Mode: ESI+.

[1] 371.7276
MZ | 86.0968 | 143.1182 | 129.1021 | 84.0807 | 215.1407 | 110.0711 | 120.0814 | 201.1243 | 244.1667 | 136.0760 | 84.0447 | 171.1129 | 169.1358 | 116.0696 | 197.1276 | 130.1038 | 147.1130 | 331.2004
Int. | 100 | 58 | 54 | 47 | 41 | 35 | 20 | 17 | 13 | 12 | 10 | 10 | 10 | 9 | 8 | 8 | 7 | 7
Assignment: Small ions: 110.0711 C5H8N3+, 86.0968 C5H12N+, 84.0807 C5H10N+. tR 146 s.

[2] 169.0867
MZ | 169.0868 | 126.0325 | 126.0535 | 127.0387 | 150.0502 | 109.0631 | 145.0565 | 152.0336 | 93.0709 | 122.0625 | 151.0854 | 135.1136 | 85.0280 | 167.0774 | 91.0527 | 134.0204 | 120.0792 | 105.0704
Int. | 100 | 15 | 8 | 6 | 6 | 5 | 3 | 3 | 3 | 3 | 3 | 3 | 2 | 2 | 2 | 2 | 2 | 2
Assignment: Mass differences fit CH2O2 + H2O to 105.0704. Small ions: 105.0704 C8H9+, 93.0709 C7H9+, 85.0280 C4H5O2+. tR 178 s.

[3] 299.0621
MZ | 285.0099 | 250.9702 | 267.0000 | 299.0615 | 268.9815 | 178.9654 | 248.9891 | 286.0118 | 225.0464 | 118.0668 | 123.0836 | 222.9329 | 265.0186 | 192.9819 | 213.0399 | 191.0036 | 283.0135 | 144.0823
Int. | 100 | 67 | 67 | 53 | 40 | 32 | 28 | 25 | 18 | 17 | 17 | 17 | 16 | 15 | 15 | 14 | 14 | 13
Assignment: Small ions: 144.0823 C10H10N+. tR 226 s.

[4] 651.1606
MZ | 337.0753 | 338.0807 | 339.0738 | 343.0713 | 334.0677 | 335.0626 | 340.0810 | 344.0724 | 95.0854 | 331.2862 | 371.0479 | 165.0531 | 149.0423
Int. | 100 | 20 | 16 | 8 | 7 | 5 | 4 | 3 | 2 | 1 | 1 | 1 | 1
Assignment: Formula candidates: C26H35O17S+ (score 0.23, explains 93%). tR 293 s.

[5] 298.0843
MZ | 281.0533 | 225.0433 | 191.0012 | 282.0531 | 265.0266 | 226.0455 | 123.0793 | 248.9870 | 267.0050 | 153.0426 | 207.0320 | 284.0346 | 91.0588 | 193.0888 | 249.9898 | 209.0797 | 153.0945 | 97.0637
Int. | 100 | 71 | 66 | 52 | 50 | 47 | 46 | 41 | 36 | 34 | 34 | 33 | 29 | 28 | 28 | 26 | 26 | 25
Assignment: No confident match or formula. tR 539 s.

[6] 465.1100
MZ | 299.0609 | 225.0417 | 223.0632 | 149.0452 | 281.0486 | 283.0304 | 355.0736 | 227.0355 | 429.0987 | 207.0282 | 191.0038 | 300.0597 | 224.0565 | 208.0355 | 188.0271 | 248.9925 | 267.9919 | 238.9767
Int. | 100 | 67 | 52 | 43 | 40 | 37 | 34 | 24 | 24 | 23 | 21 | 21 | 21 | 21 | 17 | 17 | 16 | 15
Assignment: No confident match or formula. tR 306 s.

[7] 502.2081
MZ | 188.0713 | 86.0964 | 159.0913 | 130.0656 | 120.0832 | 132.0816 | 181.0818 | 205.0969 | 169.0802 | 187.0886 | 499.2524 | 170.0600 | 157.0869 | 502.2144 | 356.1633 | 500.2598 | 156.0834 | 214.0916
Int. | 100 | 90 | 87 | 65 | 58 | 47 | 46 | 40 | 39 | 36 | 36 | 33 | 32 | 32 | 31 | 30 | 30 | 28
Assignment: Likely formula C27H27N5O5 ([M+H]+, ion C27H28N5O5+). Likely class: Carboxylic acids and derivatives. A better scan would help confirm this. tR 180 s.
Ranked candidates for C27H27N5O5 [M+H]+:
  O=C1CCC(C(=O)NC(Cc2c[nH]c3ccccc23)C(=O)NC(Cc2c[nH]c3ccccc23)C(=O)O)N1 (in silico) (0.13)
  none of these (0.87)

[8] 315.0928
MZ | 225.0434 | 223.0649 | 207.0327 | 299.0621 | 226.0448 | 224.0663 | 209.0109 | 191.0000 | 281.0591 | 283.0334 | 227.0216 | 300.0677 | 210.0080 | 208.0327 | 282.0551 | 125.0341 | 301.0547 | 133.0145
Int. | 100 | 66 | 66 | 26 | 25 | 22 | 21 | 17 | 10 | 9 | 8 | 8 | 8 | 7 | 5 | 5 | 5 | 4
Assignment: Reads as siloxane background ion. tR 416 s.

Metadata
Organism or sample type: Paraeggerthella hongkongensis
MS platform: maXis
Preparation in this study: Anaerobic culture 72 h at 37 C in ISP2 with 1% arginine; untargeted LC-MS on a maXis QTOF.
This injection: strain: RC22A; method: maXis; medium: ISP2 with 1% arginine; time: 72 h; setting: anaerobic, 37 C
Project: UCSF E lenta cultures of 30 isolates
Keywords: culture
